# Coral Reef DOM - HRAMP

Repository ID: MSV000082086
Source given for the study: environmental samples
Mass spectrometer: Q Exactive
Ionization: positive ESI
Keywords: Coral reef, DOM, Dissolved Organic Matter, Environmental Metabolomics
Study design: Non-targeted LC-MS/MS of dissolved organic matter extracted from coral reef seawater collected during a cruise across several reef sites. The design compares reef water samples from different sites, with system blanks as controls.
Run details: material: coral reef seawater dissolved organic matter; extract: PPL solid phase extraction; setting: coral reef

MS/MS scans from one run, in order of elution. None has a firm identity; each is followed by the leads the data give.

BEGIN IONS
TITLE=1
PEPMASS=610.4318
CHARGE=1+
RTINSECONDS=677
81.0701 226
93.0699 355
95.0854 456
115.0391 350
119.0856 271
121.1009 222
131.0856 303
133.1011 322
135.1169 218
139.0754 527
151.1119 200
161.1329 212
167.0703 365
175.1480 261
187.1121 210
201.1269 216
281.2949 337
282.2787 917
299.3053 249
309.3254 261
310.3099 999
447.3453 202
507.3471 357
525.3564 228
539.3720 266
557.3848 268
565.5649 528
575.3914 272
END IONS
Low-mass fragments fit 161.1329 C12H17+, 151.1119 C10H15O+, 135.1169 C10H15+, 133.1011 C10H13+, 131.0856 C10H11+, 121.1009 C9H13+, 119.0856 C9H11+, 115.0391 C5H7O3+, 95.0854 C7H11+, 93.0699 C7H9+, 81.0701 C6H9+. Formula: undetermined. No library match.

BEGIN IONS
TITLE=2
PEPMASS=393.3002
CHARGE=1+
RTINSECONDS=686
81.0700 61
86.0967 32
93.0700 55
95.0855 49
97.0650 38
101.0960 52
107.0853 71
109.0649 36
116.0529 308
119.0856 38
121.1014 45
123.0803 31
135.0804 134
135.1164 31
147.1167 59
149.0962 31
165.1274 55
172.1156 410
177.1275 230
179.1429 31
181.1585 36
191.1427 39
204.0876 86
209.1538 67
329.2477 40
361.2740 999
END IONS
Low-mass fragments fit 165.1274 C11H17O+, 147.1167 C11H15+, 135.0804 C9H11O+, 107.0853 C8H11+, 101.0960 C6H13O+, 93.0700 C7H9+, 81.0700 C6H9+. Formula: undetermined. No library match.

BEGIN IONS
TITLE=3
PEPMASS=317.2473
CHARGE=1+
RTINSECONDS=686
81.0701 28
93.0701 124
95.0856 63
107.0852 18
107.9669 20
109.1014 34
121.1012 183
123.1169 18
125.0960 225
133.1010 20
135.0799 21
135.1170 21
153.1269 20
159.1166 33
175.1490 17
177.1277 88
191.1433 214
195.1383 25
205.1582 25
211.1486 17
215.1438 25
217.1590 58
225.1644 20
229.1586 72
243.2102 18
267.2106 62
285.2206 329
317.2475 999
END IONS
Low-mass fragments fit 159.1166 C12H15+, 135.1170 C10H15+, 133.1010 C10H13+, 123.1169 C9H15+, 121.1012 C9H13+, 109.1014 C8H13+, 107.0852 C8H11+, 95.0856 C7H11+, 93.0701 C7H9+, 81.0701 C6H9+. Formula: undetermined. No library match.

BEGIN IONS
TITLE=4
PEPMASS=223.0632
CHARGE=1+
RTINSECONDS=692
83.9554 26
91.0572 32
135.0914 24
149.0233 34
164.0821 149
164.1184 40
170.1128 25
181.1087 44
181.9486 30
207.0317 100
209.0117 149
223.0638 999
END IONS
Low-mass fragments fit 135.0914 C8H11N2+. Formula: undetermined. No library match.

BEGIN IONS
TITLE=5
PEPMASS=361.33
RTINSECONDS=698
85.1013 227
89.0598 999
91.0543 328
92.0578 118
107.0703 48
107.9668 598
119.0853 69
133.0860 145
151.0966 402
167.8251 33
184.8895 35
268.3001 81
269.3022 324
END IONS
Low-mass fragments fit 133.0860 C6H13O3+, 119.0853 C9H11+, 91.0543 C7H7+, 89.0598 C4H9O2+, 85.1013 C6H13+. Commonly read as 91.0543 (benzyl or tropylium), 89.0598 (polyethylene glycol unit), though other structures fit. Formula: undetermined. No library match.

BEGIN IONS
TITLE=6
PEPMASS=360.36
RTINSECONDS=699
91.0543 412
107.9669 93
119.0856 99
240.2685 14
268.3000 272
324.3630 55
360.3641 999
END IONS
Low-mass fragments fit 119.0856 C9H11+, 91.0543 C7H7+. Commonly read as 91.0543 (benzyl or tropylium), though other structures fit. Formula: undetermined. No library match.

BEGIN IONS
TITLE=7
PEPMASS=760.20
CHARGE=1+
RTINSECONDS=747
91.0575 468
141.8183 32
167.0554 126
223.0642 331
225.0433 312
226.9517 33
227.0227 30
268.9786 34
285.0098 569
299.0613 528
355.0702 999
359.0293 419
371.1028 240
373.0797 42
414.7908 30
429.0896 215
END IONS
Reads as siloxane background ion.

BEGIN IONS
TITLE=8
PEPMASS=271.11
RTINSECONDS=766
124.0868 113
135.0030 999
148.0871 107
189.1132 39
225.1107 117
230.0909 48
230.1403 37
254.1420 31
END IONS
Formula: undetermined. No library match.
